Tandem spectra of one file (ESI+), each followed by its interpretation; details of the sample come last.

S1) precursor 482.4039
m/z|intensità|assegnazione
89.0597|1.00|
133.0857|0.53|
177.1119|0.16|
283.1745|0.47|C12H27O7+
Assignment: C25H56NO7+; most likely C25H52O7 as [M+NH4]+. No structure assigned. Likely class: Organooxygen compounds. Confidence 0.89. Eluted at 6.0 min.
Chance of each structure for C25H52O7 [M+NH4]+: CCCCCCCCCCCCCOCCOCCOCCOCCOCCOCCO: 27%; CCCCCCCCCCCC(C)OCCOCCOCCOCCOCCOCCO (in silico): 8%; not listed: 65%

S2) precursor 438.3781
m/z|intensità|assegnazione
89.0597|1.00|
133.0858|0.63|
151.0965|0.05|C6H15O4+
177.1119|0.09|
195.1226|0.05|C8H19O5+
239.1487|0.60|C10H23O6+
Assignment: C23H52NO6+; most likely C23H48O6 as [M+NH4]+. No structure assigned. Likely class: Organooxygen compounds. Confidence 0.89. Eluted at 6.0 min.
Chance of each structure for C23H48O6 [M+NH4]+: 2-[2-[2-[2-(2-tridecoxyethoxy)ethoxy]ethoxy]ethoxy]ethanol, CCCCCCCCCCCCCOCCOCCOCCOCCOCCO: 20%; CCCCCCCCCCCC(C)OCCOCCOCCOCCOCCO (in silico): 11%; not listed: 69%

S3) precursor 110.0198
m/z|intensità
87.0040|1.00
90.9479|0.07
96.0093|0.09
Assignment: Likely magnesium adduct ion: MgC2H4N3O+. This scan alone may not settle the call. Confidence 0.90. Eluted at 6.1 min.

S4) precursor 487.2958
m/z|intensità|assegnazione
263.0462|0.52|C13H12O4P+
319.1088|0.67|C17H20O4P+
375.1716|1.00|C21H28O4P+
431.2339|0.21|C25H36O4P+ (C4H8 lost)
Assignment: Tentatively CC(C)(C)c1cc2c(c(C(C)(C)C)c1)OP(=O)(O)Oc1c(cc(C(C)(C)C)cc1C(C)(C)C)C2 (C29H43O4P, [M+H]+). Likely class: Organic phosphoric acids and derivatives. Confidence 0.54. Eluted at 6.1 min.
Chance of each structure for C29H43O4P [M+H]+: CC(C)(C)c1cc2c(c(C(C)(C)C)c1)OP(=O)(O)Oc1c(cc(C(C)(C)C)cc1C(C)(C)C)C2: 54%; CC(C)(C)c1ccc2c(C(C)(C)C)c1Cc1c(C(C)(C)C)ccc(c1C(C)(C)C)OP(=O)(O)O2: 4%; COP1(=O)Oc2c(cc(C(C)(C)C)cc2C(C)(C)C)-c2cc(C(C)(C)C)cc(C(C)(C)C)c2O1: 4%; CC(C)(C)c1cc2c(c(C(C)(C)C)c1)Cc1c(cc(C(C)(C)C)cc1C(C)(C)C)OP(=O)(O)O2: 4%; not listed: 34%

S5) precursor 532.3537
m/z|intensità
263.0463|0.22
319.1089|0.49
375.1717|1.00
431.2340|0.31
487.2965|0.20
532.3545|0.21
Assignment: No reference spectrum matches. Ranked ion formulas (unconfirmed): C31H51NO4P+, score 0.34. Mass differences fit C2H7N to 487.2965. Eluted at 6.2 min.

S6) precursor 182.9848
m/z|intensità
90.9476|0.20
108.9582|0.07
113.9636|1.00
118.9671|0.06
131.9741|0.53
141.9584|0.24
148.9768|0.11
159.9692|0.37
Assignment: Likely inorganic or metal-containing ion. Confidence 0.80. Eluted at 6.2 min.

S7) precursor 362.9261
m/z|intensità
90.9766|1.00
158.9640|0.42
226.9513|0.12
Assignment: Likely salt cluster ion: C5H5O10Na6+. Confidence 0.94. Eluted at 6.2 min.

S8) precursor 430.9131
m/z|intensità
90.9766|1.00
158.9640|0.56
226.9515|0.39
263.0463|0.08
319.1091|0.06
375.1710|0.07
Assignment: Likely salt cluster ion: C6H6O12Na7+. Confidence 0.84. Eluted at 6.3 min.

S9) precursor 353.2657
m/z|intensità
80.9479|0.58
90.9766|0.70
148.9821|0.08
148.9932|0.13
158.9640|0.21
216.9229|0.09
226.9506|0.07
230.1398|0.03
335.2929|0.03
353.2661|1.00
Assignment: Composition C19H38NaO4+; not identified further. This scan alone may not settle the call. Some main peaks are unassigned, so the spectrum may be mixed. Eluted at 6.3 min.

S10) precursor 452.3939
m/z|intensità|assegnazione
89.0597|1.00|
133.0858|0.60|
151.0964|0.07|C6H15O4+
177.1116|0.09|
239.1488|0.57|C10H23O6+
Assignment: [M+NH4]+ of C24H50O6; probably CCCCCCCCCCCCCCOCCOCCOCCOCCOCCO or a near isomer. Likely class: Organooxygen compounds. Confidence 0.75. Eluted at 6.4 min.
Chance of each structure for C24H50O6 [M+NH4]+: CCCCCCCCCCCCCCOCCOCCOCCOCCOCCO: 75%; not listed: 25%

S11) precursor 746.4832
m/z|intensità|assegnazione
83.0492|0.33|C5H7O+
107.0490|0.41|C7H7O+
149.0594|0.28|C9H9O2+
163.1117|0.63|C11H15O+
173.0811|0.46|C8H13O4+
203.1065|0.18|C13H15O2+
205.1218|0.10|C13H17O2+
219.1745|0.31|C15H23O+
259.1691|1.00|C17H23O2+
267.1225|0.59|C14H19O5+
321.1328|0.64|C17H21O6+
323.1858|0.29|C18H27O5+
339.1441|0.41|C17H23O7+
377.1957|0.48|C21H29O6+
395.2064|0.46|C21H31O7+
415.1755|0.35|C23H27O7+
471.2384|0.20|C27H35O7+
487.1960|0.52|
505.2057|0.10|C26H33O10+
527.3002|0.27|C31H43O7+
543.2589|0.46|
599.3226|0.47|
Assignment: C42H68NO10+; most likely C42H64O10 as [M+NH4]+. No structure assigned. Confidence 0.88. Eluted at 6.4 min.
Chance of each structure for C42H64O10 [M+NH4]+: CC(C)(C)c1cc(CCC(=O)OCC(CO)(COC(=O)CCO)COC(=O)CCc2cc(C(C)(C)C)c(O)c(C(C)(C)C)c2)cc(C(C)(C)C)c1O (in silico): 6%; CC(C)(C)c1cc(CCC(=O)OCC(CO)(COCCC(=O)O)COC(=O)CCc2cc(C(C)(C)C)c(O)c(C(C)(C)C)c2)cc(C(C)(C)C)c1O (in silico): 6%; not listed: 88%

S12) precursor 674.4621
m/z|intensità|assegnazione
83.0491|0.21|C5H7O+
101.0595|0.06|C5H9O2+
107.0489|0.20|C7H7O+ hydroxybenzyl
149.0596|0.15|C9H9O2+
159.0803|0.04|C11H11O+
161.0808|0.07|C7H13O4+
163.1115|0.39|C11H15O+
197.1322|0.05|C15H17+
211.1478|0.07|C16H19+
219.1741|0.19|C15H23O+ (piece *Cc1cc(C(C)(C)C)c(O)c(C(C)(C)C)c1)
229.1584|0.06|C16H21O+
267.1221|1.00|C14H19O5+
323.1847|0.83|C18H27O5+
415.1745|0.31|
419.3302|0.10|C30H43O+
433.1850|0.15|C23H29O8+
437.3409|0.08|C30H45O2+
471.2372|0.23|
489.2474|0.11|C27H37O8+
527.2994|0.25|
Assignment: [M+NH4]+ of C39H60O8, probably CC(C)(C)c1cc(CCC(=O)OCC(CO)(CO)COC(=O)CCc2cc(C(C)(C)C)c(O)c(C(C)(C)C)c2)cc(C(C)(C)C)c1O. Confidence 0.76. Eluted at 6.4 min.
Chance of each structure for C39H60O8 [M+NH4]+: CC(C)(C)c1cc(CCC(=O)OCC(CO)(CO)COC(=O)CCc2cc(C(C)(C)C)c(O)c(C(C)(C)C)c2)cc(C(C)(C)C)c1O: 76%; not listed: 24%

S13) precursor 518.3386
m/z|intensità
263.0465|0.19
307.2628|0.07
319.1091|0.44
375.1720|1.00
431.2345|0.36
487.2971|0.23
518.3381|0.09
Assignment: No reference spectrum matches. Ranked ion formulas (unconfirmed): C30H49NO4P+, score 0.43. Mass differences fit CH5N to 487.2971. Eluted at 6.4 min.

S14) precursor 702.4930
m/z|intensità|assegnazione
83.0493|0.30|C5H7O+
95.0855|0.11|C7H11+
109.1010|0.11|C8H13+
119.0855|0.13|C9H11+
135.1167|0.12|C10H15+
145.1011|0.14|C11H13+
169.1013|0.14|C13H13+
171.1167|0.12|C13H15+
183.1167|0.21|C14H15+
189.1641|0.13|C14H21+
197.1324|0.23|C15H17+
199.1486|0.11|C15H19+
211.1481|0.42|C16H19+
226.9514|0.18|
229.1587|0.38|C16H21O+
267.1225|0.25|C14H19O5+
269.1895|0.11|C19H25O+
323.1856|0.18|C18H27O5+
419.3307|1.00|C30H43O+
437.3411|0.75|C30H45O2+
537.3918|0.14|C35H53O4+
702.4992|0.12|precursor
Assignment: Ion formula probably C41H68NO8+. Confidence 0.83. Eluted at 6.4 min.
Chance of each structure for C41H64O8 [M+NH4]+: CC=C(C)C(=O)OC1C(OC(=O)C(C)=CC)C2(CO)C(CC1(C)C)C1=CCC3C4(C)CCC(C)C(C)(CO)C4CCC3(C)C1(C)C(O)C2O: 14%; C=CCCC(=O)OCC12C(O)CC3(C)C(C=CCC4C5(C)CCC(O)C(C)(COC(=O)C(C)=CC)C5CCC43C)C1CC(C)(C)C(O)C2O: 9%; CC=C(C)CC(=O)OC1C(OC(=O)C(C)=CC)C(C)(C)CC2C3=CCC4C5(C)CCC(O)C(C)(C)C5CCC4(C)C3(C)C(O)C(O)C21CO: 8%; CC=C(C)C(=O)OCC1(C)C(O)CCC2(C)C1CCC1(C)C2CC=C2C3CC(C)(C)C(O)C(OC(=O)C(C)=CC)C3(CO)C(O)CC21CC: 7%; CC=C(C)C(=O)OCC1(C)C(O)CCC2(C)C1CCC1(C)C2CC=CC2C3CC(C)(C)C(O)C(O)C3(COC(=O)C(C)=CC)C(O)CC21C: 5%; not listed: 57%

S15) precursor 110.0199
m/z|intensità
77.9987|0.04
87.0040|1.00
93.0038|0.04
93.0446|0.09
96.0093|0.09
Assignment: Likely magnesium adduct ion: MgC2H4N3O+. Confidence 0.92. Eluted at 6.6 min.

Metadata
Organism or sample type: Homo sapiens
Instrument: Q Exactive
Preparation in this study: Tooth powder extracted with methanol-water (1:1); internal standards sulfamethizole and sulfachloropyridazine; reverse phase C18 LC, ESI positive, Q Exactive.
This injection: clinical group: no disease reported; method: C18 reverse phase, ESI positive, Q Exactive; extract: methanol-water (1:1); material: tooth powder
Data set: phase2 1000 teeth
